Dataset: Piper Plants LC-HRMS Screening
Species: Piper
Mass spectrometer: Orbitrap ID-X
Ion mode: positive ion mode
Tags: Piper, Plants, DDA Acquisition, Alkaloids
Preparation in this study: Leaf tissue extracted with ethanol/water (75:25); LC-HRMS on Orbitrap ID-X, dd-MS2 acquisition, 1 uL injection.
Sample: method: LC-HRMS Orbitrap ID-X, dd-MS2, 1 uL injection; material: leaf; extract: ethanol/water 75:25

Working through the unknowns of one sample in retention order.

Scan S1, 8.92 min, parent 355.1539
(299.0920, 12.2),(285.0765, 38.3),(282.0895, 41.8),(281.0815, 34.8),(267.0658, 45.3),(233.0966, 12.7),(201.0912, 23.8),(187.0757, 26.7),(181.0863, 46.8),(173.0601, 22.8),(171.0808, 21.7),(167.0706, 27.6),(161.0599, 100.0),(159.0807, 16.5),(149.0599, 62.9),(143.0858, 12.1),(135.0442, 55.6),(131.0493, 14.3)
Losses from the precursor: C4H8 to 299.0920. C21H23O5+; most likely C21H22O5 as [M+H]+. No structure assigned. (p = 0.84).
Candidates, with the chance of each: isofutoquinol A, C=CCC12C(=O)C=C(OC)C3(OC)C1C3(C)C2c1ccc2c(c1)OCO2 as [M+H]+: 8%; armenin-B, C=CCC12CC(OC)C(=O)C(OC)=C1OC(c1ccc3c(c1)OCO3)C2C as [M+H-H2O]+: 4%; none of these: 88%

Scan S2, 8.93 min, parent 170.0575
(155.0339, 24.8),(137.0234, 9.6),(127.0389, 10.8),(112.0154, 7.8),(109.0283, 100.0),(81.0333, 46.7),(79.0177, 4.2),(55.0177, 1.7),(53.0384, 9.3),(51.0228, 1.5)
Ranked ion formulas (unconfirmed): C4H13NO4P+, score 0.61.

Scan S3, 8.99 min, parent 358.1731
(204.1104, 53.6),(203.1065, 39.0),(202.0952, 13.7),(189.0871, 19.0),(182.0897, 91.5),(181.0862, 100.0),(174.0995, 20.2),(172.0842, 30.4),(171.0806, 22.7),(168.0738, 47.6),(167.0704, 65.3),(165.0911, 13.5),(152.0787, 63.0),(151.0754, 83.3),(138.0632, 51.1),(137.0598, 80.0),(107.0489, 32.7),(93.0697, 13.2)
Ion formula probably C21H25O5+. The selected precursor is its M+1 isotope peak. (p = 0.83)
